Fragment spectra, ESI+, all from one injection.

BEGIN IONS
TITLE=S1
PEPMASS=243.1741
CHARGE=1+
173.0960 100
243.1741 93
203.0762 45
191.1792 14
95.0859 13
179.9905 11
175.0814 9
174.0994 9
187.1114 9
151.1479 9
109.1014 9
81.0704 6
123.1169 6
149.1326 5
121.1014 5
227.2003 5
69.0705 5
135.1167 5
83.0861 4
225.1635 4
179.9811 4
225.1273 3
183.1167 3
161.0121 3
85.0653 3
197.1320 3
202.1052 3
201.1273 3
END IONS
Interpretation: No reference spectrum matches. No formula scored well. Fragments with one fitting formula: 151.1479 C11H19+, 149.1326 C11H17+, 123.1169 C9H15+, 109.1014 C8H13+. Retention time: 48.8 min.

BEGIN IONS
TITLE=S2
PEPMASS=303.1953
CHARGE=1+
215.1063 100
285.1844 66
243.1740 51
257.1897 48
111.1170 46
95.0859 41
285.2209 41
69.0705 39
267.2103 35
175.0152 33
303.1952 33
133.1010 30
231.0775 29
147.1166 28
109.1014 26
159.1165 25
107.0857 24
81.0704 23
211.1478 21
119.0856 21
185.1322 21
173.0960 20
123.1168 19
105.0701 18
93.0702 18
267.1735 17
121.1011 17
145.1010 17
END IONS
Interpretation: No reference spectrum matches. No formula scored well. Fragments with one fitting formula: 159.1165 C12H15+, 147.1166 C11H15+, 145.1010 C11H13+, 133.1010 C10H13+, 123.1168 C9H15+, 119.0856 C9H11+, 111.1170 C8H15+, 109.1014 C8H13+, 107.0857 C8H11+, 105.0701 C8H9+, 95.0859 C7H11+, 93.0702 C7H9+. Retention time: 48.8 min.

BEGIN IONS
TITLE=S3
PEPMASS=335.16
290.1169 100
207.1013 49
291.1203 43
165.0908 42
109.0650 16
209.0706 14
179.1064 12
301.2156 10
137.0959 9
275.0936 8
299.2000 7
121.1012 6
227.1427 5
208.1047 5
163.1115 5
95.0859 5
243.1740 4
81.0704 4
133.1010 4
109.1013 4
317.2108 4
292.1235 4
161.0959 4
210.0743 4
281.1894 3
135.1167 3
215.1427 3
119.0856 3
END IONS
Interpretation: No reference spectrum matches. No formula scored well. Fragments with one fitting formula: 165.0908 C10H13O2+, 137.0959 C9H13O+, 109.0650 C7H9O+. Retention time: 48.9 min.

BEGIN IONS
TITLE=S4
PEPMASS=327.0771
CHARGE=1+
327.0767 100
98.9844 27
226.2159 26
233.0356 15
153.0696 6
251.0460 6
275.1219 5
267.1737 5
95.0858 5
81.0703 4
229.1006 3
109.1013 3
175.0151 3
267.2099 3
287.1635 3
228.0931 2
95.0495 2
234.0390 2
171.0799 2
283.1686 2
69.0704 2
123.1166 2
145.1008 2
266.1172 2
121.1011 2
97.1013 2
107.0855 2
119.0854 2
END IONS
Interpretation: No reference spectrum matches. No formula scored well. Fragments with one fitting formula: 171.0799 C12H11O+, 145.1008 C11H13+, 123.1166 C9H15+, 119.0854 C9H11+, 109.1013 C8H13+, 107.0855 C8H11+, 97.1013 C7H13+, 95.0858 C7H11+, 95.0495 C6H7O+. Retention time: 49.0 min.

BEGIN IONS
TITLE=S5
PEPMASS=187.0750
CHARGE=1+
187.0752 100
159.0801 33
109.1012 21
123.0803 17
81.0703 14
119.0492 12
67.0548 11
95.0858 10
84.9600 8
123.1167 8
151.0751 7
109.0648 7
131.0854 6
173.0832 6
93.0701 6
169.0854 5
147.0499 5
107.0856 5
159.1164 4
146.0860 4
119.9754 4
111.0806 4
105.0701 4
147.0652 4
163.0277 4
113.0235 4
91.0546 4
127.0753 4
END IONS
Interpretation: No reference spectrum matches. No formula scored well. Fragments with one fitting formula: 131.0854 C10H11+, 123.0803 C8H11O+, 111.0806 C7H11O+, 109.1012 C8H13+, 109.0648 C7H9O+, 107.0856 C8H11+, 105.0701 C8H9+, 95.0858 C7H11+, 93.0701 C7H9+. Retention time: 49.1 min.

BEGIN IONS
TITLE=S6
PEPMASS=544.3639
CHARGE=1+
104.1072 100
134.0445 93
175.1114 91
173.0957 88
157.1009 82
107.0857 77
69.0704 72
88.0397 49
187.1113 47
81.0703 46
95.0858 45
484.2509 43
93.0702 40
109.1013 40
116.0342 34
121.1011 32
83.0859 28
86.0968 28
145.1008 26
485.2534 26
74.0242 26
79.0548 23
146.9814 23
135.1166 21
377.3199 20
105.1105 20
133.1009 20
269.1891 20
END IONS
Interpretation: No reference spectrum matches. No formula scored well. Fragments with one fitting formula: 157.1009 C12H13+, 145.1008 C11H13+, 135.1166 C10H15+, 133.1009 C10H13+, 116.0342 C4H6NO3+, 109.1013 C8H13+, 107.0857 C8H11+, 104.1072 C5H14NO+, 95.0858 C7H11+, 93.0702 C7H9+, 88.0397 C3H6NO2+, 86.0968 C5H12N+, 83.0859 C6H11+. Often a marker: 104.1072 (choline), 86.0968 (leucine or isoleucine immonium); isomers are possible. Retention time: 49.1 min.

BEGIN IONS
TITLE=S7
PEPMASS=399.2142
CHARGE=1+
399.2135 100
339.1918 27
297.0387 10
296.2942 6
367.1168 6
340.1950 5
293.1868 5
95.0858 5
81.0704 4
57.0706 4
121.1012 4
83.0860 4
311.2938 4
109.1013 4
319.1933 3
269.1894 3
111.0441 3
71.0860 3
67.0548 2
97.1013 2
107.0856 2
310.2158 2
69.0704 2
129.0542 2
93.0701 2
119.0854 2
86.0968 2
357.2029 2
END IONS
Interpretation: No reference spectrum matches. No formula scored well. Fragments with one fitting formula: 129.0542 C6H9O3+, 119.0854 C9H11+, 111.0441 C6H7O2+, 109.1013 C8H13+, 107.0856 C8H11+, 97.1013 C7H13+, 95.0858 C7H11+, 93.0701 C7H9+, 86.0968 C5H12N+. Retention time: 49.2 min.

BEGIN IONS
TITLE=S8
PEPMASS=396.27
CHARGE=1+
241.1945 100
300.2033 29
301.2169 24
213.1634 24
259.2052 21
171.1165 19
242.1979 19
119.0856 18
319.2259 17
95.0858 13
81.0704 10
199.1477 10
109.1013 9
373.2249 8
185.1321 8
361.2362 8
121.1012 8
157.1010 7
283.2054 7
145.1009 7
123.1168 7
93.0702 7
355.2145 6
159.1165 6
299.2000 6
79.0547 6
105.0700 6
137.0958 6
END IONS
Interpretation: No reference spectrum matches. No formula scored well. Fragments with one fitting formula: 171.1165 C13H15+, 159.1165 C12H15+, 157.1010 C12H13+, 145.1009 C11H13+, 137.0958 C9H13O+, 123.1168 C9H15+, 119.0856 C9H11+, 109.1013 C8H13+, 105.0700 C8H9+, 95.0858 C7H11+, 93.0702 C7H9+. Retention time: 49.2 min.

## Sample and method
Source: Aspergillus wentii
Instrument: Q Exactive
Study design: Fungal artificial chromosome mass spectrometry (FAC-MS) study in which Aspergillus species extracts are used to detect metabolites from heterologously expressed biosynthetic gene clusters. Runs cover A. aculeatus, A. terreus and A. wentii, four each.
Data set: FAC-MS A terreus
